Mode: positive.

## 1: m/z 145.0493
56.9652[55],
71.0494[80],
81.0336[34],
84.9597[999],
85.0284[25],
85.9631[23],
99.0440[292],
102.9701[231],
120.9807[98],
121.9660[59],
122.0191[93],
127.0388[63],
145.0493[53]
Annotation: Best ion formula, uncertain: C6H9O4+. Some main peaks are unassigned, so the spectrum may be mixed. tR 1.4 min.

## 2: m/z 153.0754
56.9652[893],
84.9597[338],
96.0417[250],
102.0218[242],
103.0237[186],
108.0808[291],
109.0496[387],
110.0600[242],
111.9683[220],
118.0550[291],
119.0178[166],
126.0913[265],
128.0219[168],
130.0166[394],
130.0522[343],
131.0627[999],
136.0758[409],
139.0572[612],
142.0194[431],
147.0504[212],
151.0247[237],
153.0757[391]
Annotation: Unassigned. tR 1.4 min.

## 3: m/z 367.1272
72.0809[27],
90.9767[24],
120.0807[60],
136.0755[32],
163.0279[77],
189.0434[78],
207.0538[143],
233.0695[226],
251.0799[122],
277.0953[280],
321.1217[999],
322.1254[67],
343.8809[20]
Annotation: Neutral losses: CH2O2 to 321.1217. Small ions: 120.0807 C8H10N+. Candidate ion formulas, none certain: C12H23N4O7S+ (score 0.25, explains 87%). tR 1.5 min.

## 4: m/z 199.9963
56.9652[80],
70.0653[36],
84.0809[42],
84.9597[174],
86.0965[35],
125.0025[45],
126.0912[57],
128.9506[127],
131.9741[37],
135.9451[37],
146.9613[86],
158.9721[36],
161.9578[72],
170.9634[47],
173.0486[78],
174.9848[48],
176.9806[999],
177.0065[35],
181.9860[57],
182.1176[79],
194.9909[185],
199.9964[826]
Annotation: Reads as inorganic or metal-containing ion. (p = 0.80). tR 1.3 min.

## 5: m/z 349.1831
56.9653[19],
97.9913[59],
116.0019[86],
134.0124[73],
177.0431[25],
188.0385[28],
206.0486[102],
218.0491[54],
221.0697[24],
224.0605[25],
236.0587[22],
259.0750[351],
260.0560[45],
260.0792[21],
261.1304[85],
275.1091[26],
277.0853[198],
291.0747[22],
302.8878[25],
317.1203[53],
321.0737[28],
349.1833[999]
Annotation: Probably not a sample metabolite as such: calcium adduct ion, CaC14H33N2O3S+. (p = 0.54). tR 1.5 min.

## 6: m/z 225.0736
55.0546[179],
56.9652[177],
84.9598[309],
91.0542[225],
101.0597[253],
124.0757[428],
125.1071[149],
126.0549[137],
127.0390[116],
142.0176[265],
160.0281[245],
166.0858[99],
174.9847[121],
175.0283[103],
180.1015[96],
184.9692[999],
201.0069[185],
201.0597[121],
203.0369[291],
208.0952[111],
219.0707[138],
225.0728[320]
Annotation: Small ions: 127.0390 C6H7O3+, 101.0597 C5H9O2+, 55.0546 C4H7+. tR 1.5 min.

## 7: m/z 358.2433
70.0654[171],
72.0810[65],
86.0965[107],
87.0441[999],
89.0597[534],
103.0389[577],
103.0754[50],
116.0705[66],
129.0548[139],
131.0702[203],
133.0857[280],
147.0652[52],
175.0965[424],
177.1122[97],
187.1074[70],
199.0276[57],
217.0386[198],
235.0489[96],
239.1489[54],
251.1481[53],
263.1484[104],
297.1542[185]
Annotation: Small ions: 129.0548 C6H9O3+, 116.0705 C5H10NO2+, 103.0754 C5H11O2+, 103.0389 C4H7O3+, 89.0597 C4H9O2+, 87.0441 C4H7O2+, 86.0965 C5H12N+, 72.0810 C4H10N+, 70.0654 C4H8N+. tR 1.5 min.

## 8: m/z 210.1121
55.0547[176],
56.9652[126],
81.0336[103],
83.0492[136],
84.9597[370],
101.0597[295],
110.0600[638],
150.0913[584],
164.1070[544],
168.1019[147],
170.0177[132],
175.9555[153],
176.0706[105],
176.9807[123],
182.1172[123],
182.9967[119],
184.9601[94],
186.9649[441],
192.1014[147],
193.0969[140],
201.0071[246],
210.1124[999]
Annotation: Ion C11H16NO3+, likely [M+H]+ of C11H15NO3; structure open. This scan alone may not settle the call. (p = 0.84). tR 1.5 min.
Candidates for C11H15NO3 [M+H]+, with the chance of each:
  p-Lactophenetide, CCOc1ccc(NC(=O)C(C)O)cc1: 0.30
  Tetrahydroindol 1, CC1c2c(c(C=O)cn2C)C(O)CC1O: 0.06
  something else: 0.64
Peaks:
  55.0547 C4H7+
  81.0336 C5H5O+
  83.0492 C5H7O+
  101.0597 C5H9O2+
  110.0600 C6H8NO+
  150.0913 C9H12NO+ (loss of C2H4O2)
  164.1070 C10H14NO+ (loss of CH2O2)
  168.1019 C9H14NO2+ (loss of C2H2O)
  176.0706 C10H10NO2+ (loss of CH6O)
  182.1172 C10H16NO2+ (loss of CO)
  192.1014 C11H14NO2+ (loss of H2O)
  210.1124 C11H16NO3+ (precursor)

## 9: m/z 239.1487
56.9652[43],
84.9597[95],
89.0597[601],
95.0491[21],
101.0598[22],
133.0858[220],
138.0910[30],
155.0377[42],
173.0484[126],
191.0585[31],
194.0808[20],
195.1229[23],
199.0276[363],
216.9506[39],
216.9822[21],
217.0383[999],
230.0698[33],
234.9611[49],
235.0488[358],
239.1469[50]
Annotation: Ion formula C10H23O6+; adduct and structure open. Some main peaks are unassigned, so the spectrum may be mixed. tR 1.5 min.

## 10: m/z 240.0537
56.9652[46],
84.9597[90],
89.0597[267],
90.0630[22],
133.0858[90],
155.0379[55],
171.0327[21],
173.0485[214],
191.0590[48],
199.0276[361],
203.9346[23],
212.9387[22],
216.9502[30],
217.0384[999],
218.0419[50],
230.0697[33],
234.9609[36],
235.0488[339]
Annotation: Reads as metal adduct ion. (p = 0.58). tR 1.4 min.

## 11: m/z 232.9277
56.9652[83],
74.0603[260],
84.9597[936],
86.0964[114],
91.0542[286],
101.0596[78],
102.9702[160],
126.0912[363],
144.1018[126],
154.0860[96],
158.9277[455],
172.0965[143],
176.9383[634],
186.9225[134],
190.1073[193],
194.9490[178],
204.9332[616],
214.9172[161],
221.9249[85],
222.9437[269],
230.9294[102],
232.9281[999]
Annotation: Reads as inorganic or metal-containing ion. (p = 0.80). tR 1.5 min.

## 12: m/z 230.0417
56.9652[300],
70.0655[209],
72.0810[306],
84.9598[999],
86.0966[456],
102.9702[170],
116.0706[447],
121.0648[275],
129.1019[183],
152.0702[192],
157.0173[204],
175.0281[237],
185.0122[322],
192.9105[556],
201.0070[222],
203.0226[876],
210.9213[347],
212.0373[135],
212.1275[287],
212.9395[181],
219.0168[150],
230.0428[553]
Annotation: Ion formula C10H9NNaO4+; adduct and structure open. This ion alone may not settle the call. Some main peaks are unassigned, so the spectrum may be mixed. tR 1.4 min.

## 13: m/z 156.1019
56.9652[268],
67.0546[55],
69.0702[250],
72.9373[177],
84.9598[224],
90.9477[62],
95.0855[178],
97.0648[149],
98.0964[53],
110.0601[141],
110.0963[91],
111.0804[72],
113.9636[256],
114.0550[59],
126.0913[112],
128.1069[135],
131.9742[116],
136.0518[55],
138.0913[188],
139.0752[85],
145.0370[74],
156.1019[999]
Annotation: Best ion formula, uncertain: C8H14NO2+. (p = 0.90). tR 1.4 min.
Peaks:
  67.0546 C5H7+ (loss of C3H7NO2)
  69.0702 C5H9+ (loss of C3H5NO2)
  95.0855 C7H11+ (loss of CH3NO2)
  97.0648 C6H9O+ (loss of C2H5NO)
  98.0964 C6H12N+ (loss of C2H2O2)
  110.0601 C6H8NO+ (loss of C2H6O)
  110.0963 C7H12N+ (loss of CH2O2)
  111.0804 C7H11O+ (loss of CH3NO)
  114.0550 C5H8NO2+ (loss of C3H6)
  126.0913 C7H12NO+ (loss of CH2O)
  128.1069 C7H14NO+ (loss of CO)
  138.0913 C8H12NO+ (loss of H2O)
  139.0752 C8H11O2+ (loss of NH3)
  156.1019 C8H14NO2+ (precursor)

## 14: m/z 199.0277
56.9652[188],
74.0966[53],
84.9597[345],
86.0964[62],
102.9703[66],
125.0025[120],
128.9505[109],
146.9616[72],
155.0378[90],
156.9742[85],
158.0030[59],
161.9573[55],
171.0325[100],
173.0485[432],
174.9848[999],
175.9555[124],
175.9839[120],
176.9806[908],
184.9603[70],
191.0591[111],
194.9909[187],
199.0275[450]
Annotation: Neutral losses: CO to 171.0325. tR 1.4 min.

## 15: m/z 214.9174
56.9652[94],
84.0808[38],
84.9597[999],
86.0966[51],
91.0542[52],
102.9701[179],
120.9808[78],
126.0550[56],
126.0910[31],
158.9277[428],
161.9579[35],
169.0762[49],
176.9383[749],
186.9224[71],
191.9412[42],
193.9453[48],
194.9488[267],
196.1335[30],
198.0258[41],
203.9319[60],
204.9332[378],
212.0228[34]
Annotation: Reads as inorganic or metal-containing ion. (p = 0.80). tR 1.5 min.

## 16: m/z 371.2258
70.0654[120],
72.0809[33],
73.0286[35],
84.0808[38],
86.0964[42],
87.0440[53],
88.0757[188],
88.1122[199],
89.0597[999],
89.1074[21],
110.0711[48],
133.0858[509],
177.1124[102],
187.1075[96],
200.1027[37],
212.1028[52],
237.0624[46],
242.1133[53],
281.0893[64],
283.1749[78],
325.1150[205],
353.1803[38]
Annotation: Small ions: 89.0597 C4H9O2+, 88.1122 C5H14N+, 88.0757 C4H10NO+, 87.0440 C4H7O2+, 70.0654 C4H8N+. tR 1.4 min.

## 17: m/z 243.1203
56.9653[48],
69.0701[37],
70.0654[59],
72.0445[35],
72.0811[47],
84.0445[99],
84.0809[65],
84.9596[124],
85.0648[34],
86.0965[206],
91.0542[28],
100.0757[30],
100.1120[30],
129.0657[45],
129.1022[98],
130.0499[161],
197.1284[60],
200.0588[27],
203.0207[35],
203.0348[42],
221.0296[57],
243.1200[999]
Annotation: Small ions: 100.1120 C6H14N+, 100.0757 C5H10NO+, 91.0542 C7H7+, 86.0965 C5H12N+, 84.0809 C5H10N+, 84.0445 C4H6NO+, 72.0811 C4H10N+, 72.0445 C3H6NO+, 70.0654 C4H8N+, 69.0701 C5H9+. tR 1.5 min.

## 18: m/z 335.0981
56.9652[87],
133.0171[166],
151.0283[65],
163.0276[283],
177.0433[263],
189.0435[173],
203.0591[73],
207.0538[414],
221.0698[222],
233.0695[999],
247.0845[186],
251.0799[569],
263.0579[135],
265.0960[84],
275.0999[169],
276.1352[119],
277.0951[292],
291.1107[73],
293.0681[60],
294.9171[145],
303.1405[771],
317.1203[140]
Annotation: Reads as metal adduct ion. (p = 0.61). tR 1.4 min.

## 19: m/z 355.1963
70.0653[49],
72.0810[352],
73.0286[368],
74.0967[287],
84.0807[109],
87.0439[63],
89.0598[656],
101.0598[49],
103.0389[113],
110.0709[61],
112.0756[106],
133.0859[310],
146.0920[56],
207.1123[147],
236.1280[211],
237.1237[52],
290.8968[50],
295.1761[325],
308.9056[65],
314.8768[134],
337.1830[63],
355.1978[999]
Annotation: Neutral losses: C2H4O2 to 295.1761. Candidate ion formulas, none certain: C16H27N4O5+ (score 0.64, explains 86%). If right, neutral C16H26N4O5, [M+H]+. Assuming C16H27N4O5+: fragment formulas: 295.1761 C14H23N4O3+, 237.1237 C12H17N2O3+, 236.1280 C13H18NO3+, 207.1123 C11H15N2O2+, 146.0920 C5H12N3O2+, 112.0756 C6H10NO+, 110.0709 C5H8N3+, 103.0389 C4H7O3+, 101.0598 C5H9O2+, 89.0598 C4H9O2+, 87.0439 C4H7O2+, 84.0807 C5H10N+, 74.0967 C4H12N+, 73.0286 C3H5O2+, 72.0810 C4H10N+, 70.0653 C4H8N+. tR 1.5 min.

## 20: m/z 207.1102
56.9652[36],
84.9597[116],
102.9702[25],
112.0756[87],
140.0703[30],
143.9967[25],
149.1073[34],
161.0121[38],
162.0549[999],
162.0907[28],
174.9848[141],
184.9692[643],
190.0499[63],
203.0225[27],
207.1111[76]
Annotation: Best ion formula, uncertain: C9H16N2NaO2+. This ion alone may not settle the call. Some main peaks are unassigned, so the spectrum may be mixed. tR 1.4 min.

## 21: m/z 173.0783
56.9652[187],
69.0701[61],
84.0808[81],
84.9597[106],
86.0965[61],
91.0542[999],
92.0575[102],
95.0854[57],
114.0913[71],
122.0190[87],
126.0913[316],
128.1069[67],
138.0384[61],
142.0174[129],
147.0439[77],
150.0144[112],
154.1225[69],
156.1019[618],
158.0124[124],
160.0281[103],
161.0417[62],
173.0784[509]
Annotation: Best ion formula, uncertain: C6H14NaO4+. This ion alone may not settle the call. Some main peaks are unassigned, so the spectrum may be mixed. tR 1.5 min.

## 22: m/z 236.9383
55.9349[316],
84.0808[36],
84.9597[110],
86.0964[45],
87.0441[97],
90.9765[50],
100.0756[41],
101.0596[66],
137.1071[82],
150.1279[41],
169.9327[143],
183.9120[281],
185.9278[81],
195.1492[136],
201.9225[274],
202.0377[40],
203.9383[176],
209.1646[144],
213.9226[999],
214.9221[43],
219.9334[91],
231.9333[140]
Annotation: Reads as inorganic or metal-containing ion. (p = 0.80). tR 1.5 min.

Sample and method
Organism or sample type: Homo sapiens
Mass spectrometer: Q Exactive
Study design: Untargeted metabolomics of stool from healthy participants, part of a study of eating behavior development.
Run details: extract: ethanol-water (9:1); method: C18 RP-UHPLC, Q Exactive, positive mode; material: stool; clinical group: healthy
Study: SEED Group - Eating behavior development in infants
